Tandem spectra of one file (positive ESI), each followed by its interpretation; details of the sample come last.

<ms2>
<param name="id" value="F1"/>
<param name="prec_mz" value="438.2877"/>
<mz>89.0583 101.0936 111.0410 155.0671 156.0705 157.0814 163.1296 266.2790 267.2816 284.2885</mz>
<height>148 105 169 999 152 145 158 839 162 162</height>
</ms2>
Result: Low-mass fragments fit 89.0583 C4H9O2+. No confident formula. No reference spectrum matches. Retention time: 400 s.

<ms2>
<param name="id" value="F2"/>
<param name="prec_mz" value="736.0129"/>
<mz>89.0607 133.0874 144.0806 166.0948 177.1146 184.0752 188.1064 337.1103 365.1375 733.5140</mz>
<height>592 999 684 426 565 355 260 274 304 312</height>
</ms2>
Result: Low-mass fragments fit 89.0607 C4H9O2+. Often a marker: 89.0607 (polyethylene glycol unit); isomers are possible. No confident formula. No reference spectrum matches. Retention time: 500 s.

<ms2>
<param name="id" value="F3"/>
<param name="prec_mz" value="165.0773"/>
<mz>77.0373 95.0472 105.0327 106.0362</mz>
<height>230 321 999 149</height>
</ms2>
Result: Tentative formulas, best first: C7H9N4O+ 0.81. If right, neutral C7H8N4O, [M+H]+. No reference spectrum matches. Retention time: 406 s.

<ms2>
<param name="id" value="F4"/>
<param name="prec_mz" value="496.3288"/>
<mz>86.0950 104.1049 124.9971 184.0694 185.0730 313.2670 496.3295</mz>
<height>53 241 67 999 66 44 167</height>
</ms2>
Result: Low-mass fragments fit 104.1049 C5H14NO+, 86.0950 C5H12N+. Often a marker: 104.1049 (choline); isomers are possible. No confident formula. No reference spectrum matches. Retention time: 392 s.

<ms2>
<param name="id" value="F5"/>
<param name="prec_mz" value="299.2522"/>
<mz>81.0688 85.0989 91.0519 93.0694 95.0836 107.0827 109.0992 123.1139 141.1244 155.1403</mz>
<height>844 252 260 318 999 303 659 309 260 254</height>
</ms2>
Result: No confident formula. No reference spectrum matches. Retention time: 373 s.

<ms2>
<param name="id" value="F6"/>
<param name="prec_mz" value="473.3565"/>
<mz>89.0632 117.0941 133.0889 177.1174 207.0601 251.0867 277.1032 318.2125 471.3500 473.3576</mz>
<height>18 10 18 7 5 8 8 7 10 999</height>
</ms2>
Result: Tentative composition C30H49O4+. A better scan would help confirm this. Retention time: 443 s.

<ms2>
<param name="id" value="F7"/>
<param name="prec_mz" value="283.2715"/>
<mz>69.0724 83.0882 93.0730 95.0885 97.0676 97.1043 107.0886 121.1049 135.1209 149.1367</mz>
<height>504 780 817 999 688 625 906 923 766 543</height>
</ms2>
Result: No confident formula. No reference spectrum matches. Retention time: 431 s.

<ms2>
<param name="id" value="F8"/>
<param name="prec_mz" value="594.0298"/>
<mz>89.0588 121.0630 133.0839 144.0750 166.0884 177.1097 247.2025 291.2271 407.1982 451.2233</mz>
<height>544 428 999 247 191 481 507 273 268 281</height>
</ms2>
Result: Low-mass fragments fit 89.0588 C4H9O2+. Often a marker: 89.0588 (polyethylene glycol unit); isomers are possible. No confident formula. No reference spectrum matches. Retention time: 413 s.

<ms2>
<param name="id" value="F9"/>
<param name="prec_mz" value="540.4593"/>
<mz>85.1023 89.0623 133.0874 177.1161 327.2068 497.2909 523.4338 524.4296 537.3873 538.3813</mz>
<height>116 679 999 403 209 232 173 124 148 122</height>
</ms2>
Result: Tentative composition C32H62NO5+. A better scan would help confirm this. Retention time: 485 s.
Assigned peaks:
- 524.4296 C31H58NO5+ (loss of CH4)
- 523.4338 C32H59O5+ (loss of NH3)
- 85.1023 C6H13+

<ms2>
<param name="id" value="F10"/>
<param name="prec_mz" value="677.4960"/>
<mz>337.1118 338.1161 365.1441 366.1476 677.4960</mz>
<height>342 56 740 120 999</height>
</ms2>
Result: Tentative composition C38H70NaO8+. This ion alone may not settle the call. Retention time: 481 s.

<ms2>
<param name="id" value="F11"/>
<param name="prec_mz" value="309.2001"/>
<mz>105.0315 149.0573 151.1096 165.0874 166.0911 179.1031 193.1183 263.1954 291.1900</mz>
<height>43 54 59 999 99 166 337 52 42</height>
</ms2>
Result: Tentative formulas, best first: C13H29N2O6+ 0.77. If right, neutral C13H28N2O6, [M+H]+. Assuming C13H29N2O6+: fragments: 291.1900 C13H27N2O5+, 263.1954 C12H27N2O4+, 193.1183 C7H17N2O4+, 179.1031 C6H15N2O4+, 165.0874 C5H13N2O4+, 151.1096 C10H15O+, 105.0315 C7H5O+. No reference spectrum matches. Retention time: 386 s.

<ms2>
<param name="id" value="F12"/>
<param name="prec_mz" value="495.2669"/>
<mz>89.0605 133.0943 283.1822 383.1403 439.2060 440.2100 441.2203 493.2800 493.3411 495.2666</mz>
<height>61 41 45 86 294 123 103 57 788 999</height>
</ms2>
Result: Tentative composition C30H40O4P+. A better scan would help confirm this. Retention time: 484 s.

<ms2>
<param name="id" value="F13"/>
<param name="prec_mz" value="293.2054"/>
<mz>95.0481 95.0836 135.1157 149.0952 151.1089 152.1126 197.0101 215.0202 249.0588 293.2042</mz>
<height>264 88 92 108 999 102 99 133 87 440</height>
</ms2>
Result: Tentative formulas, best first: C13H29N2O5+ 0.13. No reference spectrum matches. Retention time: 376 s.

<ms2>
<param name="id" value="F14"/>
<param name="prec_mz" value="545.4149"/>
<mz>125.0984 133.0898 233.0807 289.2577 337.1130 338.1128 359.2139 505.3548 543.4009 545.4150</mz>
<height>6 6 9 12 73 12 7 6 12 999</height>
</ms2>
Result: Tentative composition C32H58NaO5+. This ion alone may not settle the call. Retention time: 478 s.

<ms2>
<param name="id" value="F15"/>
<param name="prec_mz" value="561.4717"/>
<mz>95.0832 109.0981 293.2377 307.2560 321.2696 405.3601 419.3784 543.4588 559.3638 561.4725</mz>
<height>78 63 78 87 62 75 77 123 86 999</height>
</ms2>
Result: Mass differences fit H2O to 543.4588. No confident formula. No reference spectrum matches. Retention time: 410 s.

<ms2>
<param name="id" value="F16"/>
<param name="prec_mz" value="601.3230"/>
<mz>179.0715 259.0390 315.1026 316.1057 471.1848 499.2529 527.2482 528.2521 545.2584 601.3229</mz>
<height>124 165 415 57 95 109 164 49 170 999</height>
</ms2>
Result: Mass differences fit C4H8 to 545.2584. Tentative formulas, best first: C30H49O12+ 0.17. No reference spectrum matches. Retention time: 494 s.

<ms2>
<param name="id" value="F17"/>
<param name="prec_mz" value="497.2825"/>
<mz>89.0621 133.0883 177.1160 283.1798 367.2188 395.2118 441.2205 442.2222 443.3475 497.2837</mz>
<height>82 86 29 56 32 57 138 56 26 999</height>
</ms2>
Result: Mass differences fit C4H8 to 441.2205. No confident formula. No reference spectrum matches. Retention time: 462 s.

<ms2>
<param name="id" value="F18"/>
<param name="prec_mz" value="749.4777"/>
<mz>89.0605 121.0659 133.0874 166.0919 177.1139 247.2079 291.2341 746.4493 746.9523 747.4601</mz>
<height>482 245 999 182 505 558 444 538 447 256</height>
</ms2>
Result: Low-mass fragments fit 89.0605 C4H9O2+. Often a marker: 89.0605 (polyethylene glycol unit); isomers are possible. No confident formula. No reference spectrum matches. Retention time: 415 s.

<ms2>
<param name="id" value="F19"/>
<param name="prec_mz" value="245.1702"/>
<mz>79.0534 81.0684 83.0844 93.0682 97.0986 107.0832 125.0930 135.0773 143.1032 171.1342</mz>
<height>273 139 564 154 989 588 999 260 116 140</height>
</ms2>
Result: No confident formula. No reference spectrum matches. Retention time: 375 s.

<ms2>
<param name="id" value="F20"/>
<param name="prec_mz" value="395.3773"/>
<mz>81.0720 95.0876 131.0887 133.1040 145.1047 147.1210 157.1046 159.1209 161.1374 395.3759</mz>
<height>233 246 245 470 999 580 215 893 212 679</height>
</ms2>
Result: No confident formula. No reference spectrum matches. Retention time: 474 s.

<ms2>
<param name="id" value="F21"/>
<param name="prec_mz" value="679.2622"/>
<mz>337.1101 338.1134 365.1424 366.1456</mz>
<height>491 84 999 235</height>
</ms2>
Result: Tentative formulas, best first: C33H43O15+ 0.23. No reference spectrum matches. Retention time: 502 s.

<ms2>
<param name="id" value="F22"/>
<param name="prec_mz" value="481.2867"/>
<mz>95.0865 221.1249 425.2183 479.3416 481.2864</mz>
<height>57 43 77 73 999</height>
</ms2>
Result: Tentative composition C32H37N2O2+. A better scan would help confirm this. Retention time: 495 s.
Structure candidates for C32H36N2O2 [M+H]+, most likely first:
- 4-[4-(4-butoxyanilino)phenyl]-N-(4-butoxyphenyl)aniline, CCCCOc1ccc(Nc2ccc(-c3ccc(Nc4ccc(OCCCC)cc4)cc3)cc2)cc1, p=0.06
- CCCCn1c2cc3c(=O)c4c(C)cc(C)cc4n(CCCC)c3cc2c(=O)c2c(C)cc(C)cc21, p=0.05
- 2,5,9-tributyl-12H-quinolino[2,3-b]acridine-7,14-dione, CCCCc1ccc2[nH]c3cc4c(=O)c5cc(CCCC)ccc5n(CCCC)c4cc3c(=O)c2c1, p=0.03
- other, p=0.86
Assigned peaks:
- 481.2864 C32H37N2O2+ (precursor)
- 425.2183 C28H29N2O2+ (loss of C4H8)
- 95.0865 C7H11+

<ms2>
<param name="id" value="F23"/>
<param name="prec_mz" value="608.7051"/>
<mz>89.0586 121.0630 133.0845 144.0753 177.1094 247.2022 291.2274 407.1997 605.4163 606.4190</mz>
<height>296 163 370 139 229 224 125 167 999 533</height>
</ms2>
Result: Low-mass fragments fit 89.0586 C4H9O2+. Often a marker: 89.0586 (polyethylene glycol unit); isomers are possible. No confident formula. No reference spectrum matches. Retention time: 414 s.

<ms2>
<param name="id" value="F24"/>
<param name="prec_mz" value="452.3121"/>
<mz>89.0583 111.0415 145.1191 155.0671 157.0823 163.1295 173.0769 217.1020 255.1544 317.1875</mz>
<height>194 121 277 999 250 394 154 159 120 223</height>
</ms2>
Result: Low-mass fragments fit 89.0583 C4H9O2+. Often a marker: 89.0583 (polyethylene glycol unit); isomers are possible. No confident formula. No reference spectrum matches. Retention time: 399 s.

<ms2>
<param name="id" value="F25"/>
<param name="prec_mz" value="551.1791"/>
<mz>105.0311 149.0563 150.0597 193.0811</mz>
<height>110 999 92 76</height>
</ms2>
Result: Tentative formulas, best first: C28H33NaO8P+ 0.11. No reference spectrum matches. Retention time: 401 s.

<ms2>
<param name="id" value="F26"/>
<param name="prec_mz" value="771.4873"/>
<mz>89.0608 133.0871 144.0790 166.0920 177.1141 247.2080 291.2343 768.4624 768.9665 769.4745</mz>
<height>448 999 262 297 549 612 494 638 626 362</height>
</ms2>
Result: Low-mass fragments fit 89.0608 C4H9O2+. Often a marker: 89.0608 (polyethylene glycol unit); isomers are possible. No confident formula. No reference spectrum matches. Retention time: 415 s.

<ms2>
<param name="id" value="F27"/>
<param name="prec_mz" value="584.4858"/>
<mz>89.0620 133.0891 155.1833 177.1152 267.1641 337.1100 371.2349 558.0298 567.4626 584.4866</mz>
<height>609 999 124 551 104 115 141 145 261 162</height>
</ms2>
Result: Mass differences fit NH3 to 567.4626. No confident formula. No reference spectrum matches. Retention time: 484 s.

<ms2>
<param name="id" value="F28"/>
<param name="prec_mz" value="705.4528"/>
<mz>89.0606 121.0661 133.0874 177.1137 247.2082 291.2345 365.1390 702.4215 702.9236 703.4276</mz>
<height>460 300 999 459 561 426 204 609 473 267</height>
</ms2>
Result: Low-mass fragments fit 89.0606 C4H9O2+. Often a marker: 89.0606 (polyethylene glycol unit); isomers are possible. No confident formula. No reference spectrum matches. Retention time: 416 s.

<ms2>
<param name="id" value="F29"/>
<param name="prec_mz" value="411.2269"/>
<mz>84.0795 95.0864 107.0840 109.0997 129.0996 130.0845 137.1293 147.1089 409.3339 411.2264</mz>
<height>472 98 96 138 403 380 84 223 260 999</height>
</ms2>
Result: Low-mass fragments fit 95.0864 C7H11+, 84.0795 C5H10N+. Often a marker: 84.0795 (lysine or pipecolate immonium); isomers are possible. No confident formula. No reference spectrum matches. Retention time: 370 s.

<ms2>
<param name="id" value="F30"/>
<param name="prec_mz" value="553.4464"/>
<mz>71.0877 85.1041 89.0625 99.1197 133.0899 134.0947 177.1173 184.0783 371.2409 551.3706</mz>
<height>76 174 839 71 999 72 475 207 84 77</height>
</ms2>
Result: Tentative composition C28H61N2O8+. This ion alone may not settle the call. Some main peaks are unassigned, so the spectrum may be mixed. Retention time: 439 s.

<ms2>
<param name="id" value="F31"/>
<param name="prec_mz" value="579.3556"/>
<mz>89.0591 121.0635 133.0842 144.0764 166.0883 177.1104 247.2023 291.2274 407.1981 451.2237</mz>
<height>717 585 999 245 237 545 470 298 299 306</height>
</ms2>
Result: Low-mass fragments fit 89.0591 C4H9O2+. Often a marker: 89.0591 (polyethylene glycol unit); isomers are possible. No confident formula. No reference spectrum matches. Retention time: 414 s.

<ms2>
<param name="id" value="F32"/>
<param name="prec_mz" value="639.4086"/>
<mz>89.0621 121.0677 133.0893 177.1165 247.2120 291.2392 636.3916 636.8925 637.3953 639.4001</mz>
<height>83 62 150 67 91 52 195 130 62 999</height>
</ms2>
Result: Tentative composition C33H60NaO10+. A better scan would help confirm this. Retention time: 420 s.

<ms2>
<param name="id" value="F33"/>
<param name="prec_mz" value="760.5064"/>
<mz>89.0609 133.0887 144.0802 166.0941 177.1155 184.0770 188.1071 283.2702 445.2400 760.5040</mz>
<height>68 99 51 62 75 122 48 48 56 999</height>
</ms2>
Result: Low-mass fragments fit 89.0609 C4H9O2+. Often a marker: 89.0609 (polyethylene glycol unit); isomers are possible. No confident formula. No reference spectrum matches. Retention time: 497 s.

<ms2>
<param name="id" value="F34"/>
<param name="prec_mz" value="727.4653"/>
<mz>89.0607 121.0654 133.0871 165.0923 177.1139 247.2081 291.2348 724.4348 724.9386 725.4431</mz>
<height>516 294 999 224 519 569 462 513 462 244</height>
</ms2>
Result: Low-mass fragments fit 89.0607 C4H9O2+. Often a marker: 89.0607 (polyethylene glycol unit); isomers are possible. No confident formula. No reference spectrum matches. Retention time: 415 s.

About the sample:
Source: Homo sapiens
MS platform: maXis
Preparation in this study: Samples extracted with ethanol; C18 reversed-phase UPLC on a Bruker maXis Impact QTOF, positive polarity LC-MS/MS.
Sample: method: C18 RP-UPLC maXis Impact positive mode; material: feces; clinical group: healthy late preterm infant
